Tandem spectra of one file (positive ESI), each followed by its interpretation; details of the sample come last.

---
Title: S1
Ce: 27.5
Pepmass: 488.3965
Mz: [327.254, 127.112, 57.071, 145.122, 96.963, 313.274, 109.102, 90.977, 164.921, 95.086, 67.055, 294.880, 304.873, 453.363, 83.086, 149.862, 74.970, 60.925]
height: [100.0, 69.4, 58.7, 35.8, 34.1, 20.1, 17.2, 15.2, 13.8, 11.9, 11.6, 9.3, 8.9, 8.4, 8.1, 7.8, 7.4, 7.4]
ann: ["C19H35O4+", "C8H15O+", "C4H9+", "C8H17O2+", null, "C19H37O3+", "C8H13+", null, null, "C7H11+", "C5H7+", null, null, null, "C6H11+", null, null, null]
-> Tentative composition C27H54NO6+. Elutes at 33.7 min.

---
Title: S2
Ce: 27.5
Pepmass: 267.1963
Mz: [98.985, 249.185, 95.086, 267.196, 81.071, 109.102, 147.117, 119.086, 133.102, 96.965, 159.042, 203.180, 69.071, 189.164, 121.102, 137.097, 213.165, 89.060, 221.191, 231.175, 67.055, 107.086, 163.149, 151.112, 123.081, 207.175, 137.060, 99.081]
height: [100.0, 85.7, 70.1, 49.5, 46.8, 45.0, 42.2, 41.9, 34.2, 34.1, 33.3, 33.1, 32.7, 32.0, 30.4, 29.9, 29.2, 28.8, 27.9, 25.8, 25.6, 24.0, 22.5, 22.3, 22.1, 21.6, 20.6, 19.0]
ann: [null, "C16H25O2+", "C7H11+", "precursor", "C6H9+", "C8H13+", "C11H15+", "C9H11+", "C10H13+", null, null, "C15H23+", "C5H9+", "C14H21+", "C9H13+", "C9H13O+", "C16H21+", null, "C15H25O+", "C16H23O+", "C5H7+", "C8H11+", "C12H19+", "C10H15O+", "C8H11O+", "C14H23O+", "C8H9O2+", "C6H11O+"]
-> Composition C16H27O3+; not identified further. Confidence 0.96. Elutes at 33.7 min.

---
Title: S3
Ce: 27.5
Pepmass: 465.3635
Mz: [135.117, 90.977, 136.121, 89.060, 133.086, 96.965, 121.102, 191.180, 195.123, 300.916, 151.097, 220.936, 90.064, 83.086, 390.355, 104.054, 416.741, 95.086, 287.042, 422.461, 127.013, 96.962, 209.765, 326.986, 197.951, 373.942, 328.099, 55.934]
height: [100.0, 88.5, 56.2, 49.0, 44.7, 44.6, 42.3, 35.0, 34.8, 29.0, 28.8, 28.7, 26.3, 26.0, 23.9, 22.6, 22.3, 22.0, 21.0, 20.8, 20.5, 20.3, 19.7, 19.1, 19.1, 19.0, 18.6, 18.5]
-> Fragments with one fitting formula: 151.097 C6H15O4+, 135.117 C10H15+, 133.086 C6H13O3+, 121.102 C9H13+, 95.086 C7H11+, 89.060 C4H9O2+, 83.086 C6H11+. Possible markers: 133.086 (polyethylene glycol unit), 89.060 (polyethylene glycol unit). No confident formula. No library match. Elutes at 33.6 min.

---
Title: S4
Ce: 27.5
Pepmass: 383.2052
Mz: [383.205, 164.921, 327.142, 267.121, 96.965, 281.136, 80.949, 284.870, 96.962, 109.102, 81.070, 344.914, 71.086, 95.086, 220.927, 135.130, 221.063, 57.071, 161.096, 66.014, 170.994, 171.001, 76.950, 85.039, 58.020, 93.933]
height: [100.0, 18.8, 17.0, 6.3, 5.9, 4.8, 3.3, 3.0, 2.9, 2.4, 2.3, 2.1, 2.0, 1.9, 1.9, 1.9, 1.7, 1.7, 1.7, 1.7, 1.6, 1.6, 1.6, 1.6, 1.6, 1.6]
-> Composition C18H32NaO7+; not identified further. Elutes at 33.6 min.

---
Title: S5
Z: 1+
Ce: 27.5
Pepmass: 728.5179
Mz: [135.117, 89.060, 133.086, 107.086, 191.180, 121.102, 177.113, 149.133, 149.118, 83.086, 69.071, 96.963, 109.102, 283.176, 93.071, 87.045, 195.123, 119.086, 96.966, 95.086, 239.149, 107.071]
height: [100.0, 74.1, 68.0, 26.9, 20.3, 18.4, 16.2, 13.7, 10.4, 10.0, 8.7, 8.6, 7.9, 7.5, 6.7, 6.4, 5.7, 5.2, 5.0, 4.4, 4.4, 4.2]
ann: ["C10H15+", "C4H9O2+", "C6H13O3+", "C8H11+", "C14H23+", "C9H13+", "C8H17O4+", "C11H17+", "C7H17O3+", "C6H11+", "C5H9+", null, "C8H13+", "C12H27O7+", "C7H9+", "C4H7O2+", "C8H19O5+", "C9H11+", null, "C7H11+", "C10H23O6+", "C4H11O3+"]
-> Tentative composition C36H74NO13+. This spectrum alone may not be enough to confirm it. Confidence 0.81. Elutes at 33.7 min.
Structure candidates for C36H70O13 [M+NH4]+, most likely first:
- 12% CCCCCCCCCC(=O)OCCOCCOCCOCCOCCOCCOCCOCCOCCOCCOC(=O)CCCCC
- 8% CCCCC(CC)C(=O)OCCOCCOCCOCCOCCOCCOCCOCCOCCOCCOC(=O)C(CC)CCCC
- 4% CCCCCCCC(=O)OCCOCCOCCOCCOCCOCCOCCOCCOCCOCCOC(=O)C(CC)CCCC
- 76% other

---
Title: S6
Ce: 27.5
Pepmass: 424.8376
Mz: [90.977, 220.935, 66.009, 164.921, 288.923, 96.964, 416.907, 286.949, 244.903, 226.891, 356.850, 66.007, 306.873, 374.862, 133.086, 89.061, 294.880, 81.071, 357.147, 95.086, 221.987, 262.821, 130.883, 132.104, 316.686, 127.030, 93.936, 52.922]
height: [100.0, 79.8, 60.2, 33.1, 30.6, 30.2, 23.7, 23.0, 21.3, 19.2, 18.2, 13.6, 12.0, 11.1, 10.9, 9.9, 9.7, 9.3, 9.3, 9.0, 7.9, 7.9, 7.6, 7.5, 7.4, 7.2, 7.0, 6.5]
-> Reads as inorganic or metal-containing ion. Confidence 0.80. Elutes at 33.7 min.

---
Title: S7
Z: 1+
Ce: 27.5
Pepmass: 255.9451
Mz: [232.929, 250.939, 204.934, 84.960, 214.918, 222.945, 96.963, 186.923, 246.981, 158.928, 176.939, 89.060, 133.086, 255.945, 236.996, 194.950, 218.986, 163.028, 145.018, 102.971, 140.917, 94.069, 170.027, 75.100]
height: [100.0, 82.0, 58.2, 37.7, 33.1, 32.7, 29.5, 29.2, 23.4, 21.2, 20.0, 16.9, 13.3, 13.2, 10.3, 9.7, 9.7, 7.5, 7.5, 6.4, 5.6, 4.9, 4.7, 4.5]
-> Reads as inorganic or metal-containing ion. Confidence 0.80. Elutes at 33.6 min.

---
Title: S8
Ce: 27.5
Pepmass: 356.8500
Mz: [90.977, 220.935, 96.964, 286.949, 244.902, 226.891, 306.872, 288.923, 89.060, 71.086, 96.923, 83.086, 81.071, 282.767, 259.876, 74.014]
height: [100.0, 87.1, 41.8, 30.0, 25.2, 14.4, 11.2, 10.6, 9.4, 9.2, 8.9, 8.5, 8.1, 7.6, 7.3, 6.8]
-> Reads as inorganic or metal-containing ion. Confidence 0.80. The spectrum may be mixed. Elutes at 33.6 min.

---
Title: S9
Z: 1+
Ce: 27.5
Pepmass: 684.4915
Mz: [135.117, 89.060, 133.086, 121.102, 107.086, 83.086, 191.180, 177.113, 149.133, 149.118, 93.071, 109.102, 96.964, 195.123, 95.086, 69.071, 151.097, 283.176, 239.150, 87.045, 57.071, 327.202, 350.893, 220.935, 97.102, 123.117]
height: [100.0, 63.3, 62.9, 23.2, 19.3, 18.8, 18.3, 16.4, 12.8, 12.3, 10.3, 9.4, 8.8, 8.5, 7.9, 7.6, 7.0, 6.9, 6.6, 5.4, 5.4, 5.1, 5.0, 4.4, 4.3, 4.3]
ann: ["C10H15+", "C4H9O2+", "C6H13O3+", "C9H13+", "C8H11+", "C6H11+", "C14H23+", "C8H17O4+", "C11H17+", "C7H17O3+", "C7H9+", "C8H13+", null, "C8H19O5+", "C7H11+", "C5H9+", "C6H15O4+", "C12H27O7+", "C10H23O6+", "C4H7O2+", "C4H9+", "C14H31O8+", null, null, "C7H13+", "C9H15+"]
-> Tentative composition C34H70NO12+. Confidence 0.70. Elutes at 33.6 min.
Structure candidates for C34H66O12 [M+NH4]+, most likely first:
- 21% CC(C)CC(C)(C#CC(C)(CC(C)C)OCCOCCOCCOCCOCCO)OCCOCCOCCOCCOCCO
- 79% other

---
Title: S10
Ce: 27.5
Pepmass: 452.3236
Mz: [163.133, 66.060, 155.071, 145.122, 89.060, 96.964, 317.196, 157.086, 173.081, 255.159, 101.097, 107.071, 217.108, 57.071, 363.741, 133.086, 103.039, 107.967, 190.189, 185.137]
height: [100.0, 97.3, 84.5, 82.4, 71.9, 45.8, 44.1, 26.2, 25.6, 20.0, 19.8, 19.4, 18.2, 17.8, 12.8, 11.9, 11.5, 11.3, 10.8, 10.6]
ann: ["C8H19O3+", null, "C8H11O3+", "C8H17O2+", "C4H9O2+", null, null, "C8H13O3+", "C8H13O4+", null, "C6H13O+", "C4H11O3+", "C10H17O5+", "C4H9+", null, "C6H13O3+", "C4H7O3+", null, null, null]
-> [M+NH4]+ of C22H42O8; best candidate, uncertain: Bis[2-(2-butoxyethoxy)ethyl] hexandioate, CCCCOCCOCCOC(=O)CCCCC(=O)OCCOCCOCCCC. A better scan would help confirm this. Confidence 0.67. Elutes at 33.6 min.
Structure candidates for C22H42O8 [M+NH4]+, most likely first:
- 67% Bis[2-(2-butoxyethoxy)ethyl] hexandioate, CCCCOCCOCCOC(=O)CCCCC(=O)OCCOCCOCCCC
- 33% other

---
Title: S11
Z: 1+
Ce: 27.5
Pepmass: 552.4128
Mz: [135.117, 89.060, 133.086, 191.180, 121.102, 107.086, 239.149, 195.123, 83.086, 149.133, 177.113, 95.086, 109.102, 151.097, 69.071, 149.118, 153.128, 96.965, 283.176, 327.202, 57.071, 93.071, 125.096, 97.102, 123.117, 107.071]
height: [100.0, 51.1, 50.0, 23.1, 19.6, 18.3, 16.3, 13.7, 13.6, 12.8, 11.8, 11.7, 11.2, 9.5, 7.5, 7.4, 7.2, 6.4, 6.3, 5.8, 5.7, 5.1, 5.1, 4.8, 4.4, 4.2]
ann: ["C10H15+", "C4H9O2+", "C6H13O3+", "C14H23+", "C9H13+", "C8H11+", "C10H23O6+", "C8H19O5+", "C6H11+", "C11H17+", "C8H17O4+", "C7H11+", "C8H13+", "C6H15O4+", "C5H9+", "C7H17O3+", "C10H17O+", null, "C12H27O7+", "C14H31O8+", "C4H9+", "C7H9+", "C8H13O+", "C7H13+", "C9H15+", "C4H11O3+"]
-> Tentative composition C28H58NO9+. Confidence 0.64. Elutes at 33.7 min.

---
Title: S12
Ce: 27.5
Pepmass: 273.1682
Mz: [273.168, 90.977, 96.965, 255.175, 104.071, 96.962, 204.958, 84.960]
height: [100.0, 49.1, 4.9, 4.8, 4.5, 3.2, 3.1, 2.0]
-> Composition C12H26NaO5+; not identified further. Another ion of the same compound would help confirm this. The spectrum may be mixed. Elutes at 33.6 min.

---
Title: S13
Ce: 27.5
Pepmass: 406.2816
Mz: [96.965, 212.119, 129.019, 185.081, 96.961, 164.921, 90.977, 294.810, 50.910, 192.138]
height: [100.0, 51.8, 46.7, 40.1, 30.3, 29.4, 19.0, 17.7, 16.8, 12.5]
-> Composition C20H40NO7+; not identified further. A better scan would help confirm this. Some main peaks are unassigned, so the spectrum may be mixed. Elutes at 33.6 min.

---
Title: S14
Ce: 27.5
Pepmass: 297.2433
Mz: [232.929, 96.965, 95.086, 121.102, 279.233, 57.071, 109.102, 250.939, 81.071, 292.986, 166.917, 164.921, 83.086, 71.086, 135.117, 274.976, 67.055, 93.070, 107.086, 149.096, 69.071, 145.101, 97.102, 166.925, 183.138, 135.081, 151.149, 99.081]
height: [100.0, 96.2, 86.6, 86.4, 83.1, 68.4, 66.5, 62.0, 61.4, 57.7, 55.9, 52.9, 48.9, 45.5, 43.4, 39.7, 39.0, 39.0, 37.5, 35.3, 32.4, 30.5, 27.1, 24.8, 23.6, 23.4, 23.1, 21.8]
ann: [null, null, "C7H11+", "C9H13+", "C18H31O2+", "C4H9+", "C8H13+", null, "C6H9+", null, null, null, "C6H11+", "C5H11+", "C10H15+", null, "C5H7+", "C7H9+", "C8H11+", "C10H13O+", "C5H9+", "C11H13+", "C7H13+", null, "C11H19O2+", "C9H11O+", "C11H19+", "C6H11O+"]
-> Composition C18H33O3+; not identified further. Confidence 0.99. The spectrum may be mixed. Elutes at 33.7 min.

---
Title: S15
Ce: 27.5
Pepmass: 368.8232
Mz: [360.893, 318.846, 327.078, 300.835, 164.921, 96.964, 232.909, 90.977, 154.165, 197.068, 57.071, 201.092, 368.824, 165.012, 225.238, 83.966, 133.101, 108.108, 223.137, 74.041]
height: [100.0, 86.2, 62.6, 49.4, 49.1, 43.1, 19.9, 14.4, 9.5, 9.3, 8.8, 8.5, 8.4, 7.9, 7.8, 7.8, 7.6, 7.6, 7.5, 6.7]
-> Reads as inorganic or metal-containing ion. Confidence 0.80. Elutes at 33.7 min.

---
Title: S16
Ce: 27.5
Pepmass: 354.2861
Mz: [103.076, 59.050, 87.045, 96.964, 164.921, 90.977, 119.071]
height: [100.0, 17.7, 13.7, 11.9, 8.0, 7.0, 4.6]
ann: ["C5H11O2+", "C3H7O+", "C4H7O2+", null, null, null, "C5H11O3+"]
-> Likely formula C17H36O6 ([M+NH4]+, ion C17H40NO6+). Class: Organooxygen compounds. A better scan would help confirm this. Confidence 0.88. Elutes at 33.6 min.
Structure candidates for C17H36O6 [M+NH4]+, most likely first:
- 38% CCCCOCCOCCOCOCCOCCOCCCC
- 62% other

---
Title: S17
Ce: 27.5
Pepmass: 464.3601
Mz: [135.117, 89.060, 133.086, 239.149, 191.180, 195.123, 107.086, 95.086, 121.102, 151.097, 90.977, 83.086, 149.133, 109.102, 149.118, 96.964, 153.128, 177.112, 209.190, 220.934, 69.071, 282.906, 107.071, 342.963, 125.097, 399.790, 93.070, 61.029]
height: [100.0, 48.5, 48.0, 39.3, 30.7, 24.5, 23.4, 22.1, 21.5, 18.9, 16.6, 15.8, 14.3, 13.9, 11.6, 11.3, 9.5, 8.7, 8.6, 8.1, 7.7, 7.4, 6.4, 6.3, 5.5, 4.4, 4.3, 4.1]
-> Formula candidates: C24H50NO7+ (89% of fragment height). The first would be C24H46O7 as [M+NH4]+. If C24H50NO7+: peaks explained: 239.149 C10H23O6+, 209.190 C14H25O+, 195.123 C8H19O5+, 191.180 C14H23+, 153.128 C10H17O+, 151.097 C6H15O4+, 149.133 C11H17+, 149.118 C7H17O3+, 135.117 C10H15+, 125.097 C8H13O+, 121.102 C9H13+, 109.102 C8H13+, 107.086 C8H11+, 107.071 C4H11O3+, 95.086 C7H11+, 93.070 C7H9+, 83.086 C6H11+, 69.071 C5H9+, 61.029 C2H5O2+. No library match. Elutes at 33.7 min.

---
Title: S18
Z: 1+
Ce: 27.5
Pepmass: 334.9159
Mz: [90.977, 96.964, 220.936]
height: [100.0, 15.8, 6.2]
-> Reads as inorganic or metal-containing ion. Confidence 0.80. The spectrum may be mixed. Elutes at 33.7 min.

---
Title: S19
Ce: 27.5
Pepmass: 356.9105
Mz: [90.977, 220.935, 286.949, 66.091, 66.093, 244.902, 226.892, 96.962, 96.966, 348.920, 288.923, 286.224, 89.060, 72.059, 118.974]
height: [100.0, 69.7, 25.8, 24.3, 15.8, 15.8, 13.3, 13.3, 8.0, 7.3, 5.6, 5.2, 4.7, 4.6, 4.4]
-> Reads as inorganic or metal-containing ion. Confidence 0.80. The spectrum may be mixed. Elutes at 33.7 min.

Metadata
Source: Homo sapiens
Acquired on: Thermo Q Exactive Orbitrap
Clinical group: healthy
Material: adipose tissue
Extract: acetonitrile phase (polar lipids)
This injection: chromatography: Reversed phase; Thermo Accucore C18 (150 x 2.1mm,2.6um); extraction phase: ACN; sample source: Abdominal WAT
Title: Lipidomic analysis of human abdominal and gluteal white adipose tissue depots
